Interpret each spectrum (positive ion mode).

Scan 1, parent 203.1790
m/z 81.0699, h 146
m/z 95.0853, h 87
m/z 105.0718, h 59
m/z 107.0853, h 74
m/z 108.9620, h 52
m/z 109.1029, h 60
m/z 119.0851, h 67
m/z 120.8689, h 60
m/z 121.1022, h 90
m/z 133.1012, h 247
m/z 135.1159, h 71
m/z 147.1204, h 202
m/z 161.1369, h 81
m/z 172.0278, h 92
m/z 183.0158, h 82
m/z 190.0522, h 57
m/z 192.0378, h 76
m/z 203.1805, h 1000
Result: Losses from the precursor: C5H8 to 135.1159. By mass alone: 135.1159 C10H15+, 133.1012 C10H13+, 119.0851 C9H11+, 107.0853 C8H11+, 95.0853 C7H11+, 81.0699 C6H9+. It comes off at 1.5 min.

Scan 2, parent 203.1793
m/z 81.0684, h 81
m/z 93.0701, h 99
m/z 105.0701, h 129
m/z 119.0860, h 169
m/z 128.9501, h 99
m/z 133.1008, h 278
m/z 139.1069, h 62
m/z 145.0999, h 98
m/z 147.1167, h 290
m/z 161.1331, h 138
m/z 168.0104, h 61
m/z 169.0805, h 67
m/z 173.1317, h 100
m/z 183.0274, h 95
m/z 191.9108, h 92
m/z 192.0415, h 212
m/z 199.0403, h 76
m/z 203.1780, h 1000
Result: Ion formula C15H23+; adduct and structure open. It comes off at 1.5 min.

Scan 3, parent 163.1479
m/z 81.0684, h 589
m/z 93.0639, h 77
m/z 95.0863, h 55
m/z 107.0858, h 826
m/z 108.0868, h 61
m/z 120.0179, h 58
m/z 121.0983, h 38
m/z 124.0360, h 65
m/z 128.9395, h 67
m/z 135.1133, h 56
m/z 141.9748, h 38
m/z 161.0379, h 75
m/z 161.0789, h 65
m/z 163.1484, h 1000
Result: Ion formula C12H19+; adduct and structure open. This scan alone may not settle the call. It comes off at 1.5 min.
Fragment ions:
95.0863: C7H11+ (C5H8 lost)
107.0858: C8H11+ (C4H8 lost)
163.1484: precursor

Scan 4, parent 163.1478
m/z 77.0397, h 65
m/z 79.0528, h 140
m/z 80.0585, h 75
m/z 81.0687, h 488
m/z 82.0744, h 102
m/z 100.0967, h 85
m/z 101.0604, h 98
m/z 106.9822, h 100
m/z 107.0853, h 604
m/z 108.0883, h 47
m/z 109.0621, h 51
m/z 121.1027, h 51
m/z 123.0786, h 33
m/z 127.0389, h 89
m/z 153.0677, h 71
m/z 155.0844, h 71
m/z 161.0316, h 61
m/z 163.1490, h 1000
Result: Ion formula C12H19+; adduct and structure open. This scan alone may not settle the call. It comes off at 1.6 min.

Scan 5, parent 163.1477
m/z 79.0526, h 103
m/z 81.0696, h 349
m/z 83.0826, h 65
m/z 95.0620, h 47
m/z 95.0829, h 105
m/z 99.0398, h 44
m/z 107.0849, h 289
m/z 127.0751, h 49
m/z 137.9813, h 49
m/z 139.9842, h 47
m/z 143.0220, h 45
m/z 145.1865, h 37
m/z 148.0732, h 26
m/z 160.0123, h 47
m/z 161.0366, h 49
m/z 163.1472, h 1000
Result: Ion formula C12H19+; adduct and structure open. This scan alone may not settle the call. It comes off at 1.6 min.

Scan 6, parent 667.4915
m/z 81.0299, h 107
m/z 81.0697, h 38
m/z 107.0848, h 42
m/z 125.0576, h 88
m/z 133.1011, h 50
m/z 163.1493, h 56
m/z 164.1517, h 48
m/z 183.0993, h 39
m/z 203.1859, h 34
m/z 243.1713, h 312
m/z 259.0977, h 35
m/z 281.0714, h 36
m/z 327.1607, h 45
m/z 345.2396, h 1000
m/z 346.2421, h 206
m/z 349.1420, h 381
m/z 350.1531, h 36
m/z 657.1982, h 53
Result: Ion formula probably C40H68NaO6+. It comes off at 1.6 min.
Fragment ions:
107.0848: C8H11+
125.0576: C5H10NaO2+
133.1011: C10H13+
243.1713: C15H24NaO+
327.1607: C20H23O4+
345.2396: C20H34NaO3+

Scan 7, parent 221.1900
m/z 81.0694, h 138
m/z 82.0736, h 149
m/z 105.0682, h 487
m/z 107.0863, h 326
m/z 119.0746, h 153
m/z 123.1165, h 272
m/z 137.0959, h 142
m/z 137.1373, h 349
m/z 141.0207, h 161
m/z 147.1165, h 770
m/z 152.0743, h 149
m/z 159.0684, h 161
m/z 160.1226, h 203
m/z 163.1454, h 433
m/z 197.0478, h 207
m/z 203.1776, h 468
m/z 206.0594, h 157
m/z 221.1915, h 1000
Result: By mass alone: 147.1165 C11H15+, 123.1165 C9H15+, 107.0863 C8H11+, 81.0694 C6H9+. It comes off at 1.6 min.

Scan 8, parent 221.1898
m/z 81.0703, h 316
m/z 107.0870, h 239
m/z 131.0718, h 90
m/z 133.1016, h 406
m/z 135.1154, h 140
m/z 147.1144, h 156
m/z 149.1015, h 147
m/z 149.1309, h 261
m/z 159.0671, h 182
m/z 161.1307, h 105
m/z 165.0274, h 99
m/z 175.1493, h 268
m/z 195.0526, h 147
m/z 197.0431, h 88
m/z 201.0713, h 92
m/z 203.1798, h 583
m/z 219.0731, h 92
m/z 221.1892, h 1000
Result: Ion formula C15H25O+; adduct and structure open. It comes off at 1.6 min.

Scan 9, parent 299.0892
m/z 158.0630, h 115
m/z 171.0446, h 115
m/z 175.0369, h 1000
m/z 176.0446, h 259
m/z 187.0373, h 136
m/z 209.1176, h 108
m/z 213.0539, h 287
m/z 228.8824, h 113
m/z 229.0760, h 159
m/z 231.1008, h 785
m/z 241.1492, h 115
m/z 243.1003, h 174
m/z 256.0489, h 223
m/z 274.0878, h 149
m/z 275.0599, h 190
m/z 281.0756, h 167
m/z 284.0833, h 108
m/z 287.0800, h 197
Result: Ion formula probably C15H16NaO5+. It comes off at 1.7 min.
Fragment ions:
171.0446: C11H7O2+ (C4H9NaO3 lost)
175.0369: C8H8NaO3+ (C7H8O2 lost)
176.0446: C8H9NaO3+•
187.0373: C9H8NaO3+ (C6H8O2 lost)
213.0539: C13H9O3+ (C2H7NaO2 lost)
231.1008: C14H15O3+ (CHNaO2 lost)
Candidates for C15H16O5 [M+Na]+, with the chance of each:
14% Lactucin, C=C1C(=O)OC2C3C(CO)=CC(=O)C3=C(C)CC(O)C12
86% not listed

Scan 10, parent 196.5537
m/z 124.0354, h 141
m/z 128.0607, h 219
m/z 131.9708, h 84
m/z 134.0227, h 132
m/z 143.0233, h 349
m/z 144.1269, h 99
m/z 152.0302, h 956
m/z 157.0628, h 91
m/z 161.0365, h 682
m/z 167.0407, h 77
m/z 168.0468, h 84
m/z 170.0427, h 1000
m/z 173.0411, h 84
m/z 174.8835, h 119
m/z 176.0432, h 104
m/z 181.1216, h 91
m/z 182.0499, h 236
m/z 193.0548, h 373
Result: Not annotated. It comes off at 1.7 min.

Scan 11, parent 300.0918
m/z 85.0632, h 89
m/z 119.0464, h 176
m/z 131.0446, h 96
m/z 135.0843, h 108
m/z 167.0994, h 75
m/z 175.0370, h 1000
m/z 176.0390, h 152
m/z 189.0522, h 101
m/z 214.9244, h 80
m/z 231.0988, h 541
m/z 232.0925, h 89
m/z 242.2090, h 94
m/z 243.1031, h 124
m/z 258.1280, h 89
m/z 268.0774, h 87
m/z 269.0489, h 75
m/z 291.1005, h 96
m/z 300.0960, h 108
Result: Ion formula probably C15H16NaO5+. The selected precursor is its M+1 isotope peak. It comes off at 1.7 min.

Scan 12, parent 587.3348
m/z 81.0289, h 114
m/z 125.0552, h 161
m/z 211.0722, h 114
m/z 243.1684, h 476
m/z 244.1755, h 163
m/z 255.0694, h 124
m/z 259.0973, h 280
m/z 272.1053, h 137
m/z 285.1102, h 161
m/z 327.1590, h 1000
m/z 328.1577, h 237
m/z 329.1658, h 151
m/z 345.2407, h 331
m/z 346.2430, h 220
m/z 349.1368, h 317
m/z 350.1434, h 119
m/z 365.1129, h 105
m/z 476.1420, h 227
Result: Ion formula probably C35H48NaO6+. This scan alone may not settle the call. Some main peaks are unassigned, so the spectrum may be mixed. It comes off at 1.7 min.

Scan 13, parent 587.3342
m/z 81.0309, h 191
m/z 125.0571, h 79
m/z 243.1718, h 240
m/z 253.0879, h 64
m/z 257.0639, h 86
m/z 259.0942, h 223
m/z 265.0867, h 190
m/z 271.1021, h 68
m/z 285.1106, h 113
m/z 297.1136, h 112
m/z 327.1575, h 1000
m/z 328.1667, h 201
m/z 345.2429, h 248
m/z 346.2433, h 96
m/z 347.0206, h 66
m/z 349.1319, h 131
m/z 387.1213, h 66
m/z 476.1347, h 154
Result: Ion formula probably C35H48NaO6+. It comes off at 1.8 min.
Fragment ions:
81.0309: C3H6NaO+
125.0571: C5H10NaO2+
243.1718: C15H24NaO+
259.0942: C13H16NaO4+
265.0867: C17H13O3+
297.1136: C18H17O4+
328.1667: C20H24O4+•
345.2429: C22H33O3+
387.1213: C22H20NaO5+

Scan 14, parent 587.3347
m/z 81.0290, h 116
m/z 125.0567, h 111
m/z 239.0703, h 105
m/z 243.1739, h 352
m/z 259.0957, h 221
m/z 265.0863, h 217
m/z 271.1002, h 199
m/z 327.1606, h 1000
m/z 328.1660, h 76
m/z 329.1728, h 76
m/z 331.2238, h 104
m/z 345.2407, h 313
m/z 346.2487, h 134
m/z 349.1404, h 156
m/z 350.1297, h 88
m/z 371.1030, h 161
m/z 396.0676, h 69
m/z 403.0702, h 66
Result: Ion formula probably C35H48NaO6+. It comes off at 1.8 min.
Fragment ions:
125.0567: C5H10NaO2+
239.0703: C15H11O3+
243.1739: C17H23O+
259.0957: C15H15O4+
265.0863: C17H13O3+
327.1606: C20H23O4+
331.2238: C19H32NaO3+
349.1404: C20H22NaO4+

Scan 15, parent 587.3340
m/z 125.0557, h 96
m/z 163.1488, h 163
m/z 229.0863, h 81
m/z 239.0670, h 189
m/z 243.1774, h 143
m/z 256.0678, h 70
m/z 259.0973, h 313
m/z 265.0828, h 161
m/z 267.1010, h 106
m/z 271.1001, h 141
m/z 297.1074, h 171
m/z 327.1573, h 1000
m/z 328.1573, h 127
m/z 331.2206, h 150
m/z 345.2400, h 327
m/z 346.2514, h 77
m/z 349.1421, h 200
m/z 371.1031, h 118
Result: Ion C35H48NaO6+, likely [M+Na]+ of C35H48O6; structure open. This scan alone may not settle the call. It comes off at 1.8 min.
Fragment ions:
163.1488: C12H19+
229.0863: C14H13O3+
239.0670: C13H12NaO3+
259.0973: C15H15O4+
265.0828: C15H14NaO3+
267.1010: C17H15O3+
345.2400: C20H34NaO3+

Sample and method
Instrument: maXis 4G
Method: maXis 4G LC-MS
Run type: blank
Project: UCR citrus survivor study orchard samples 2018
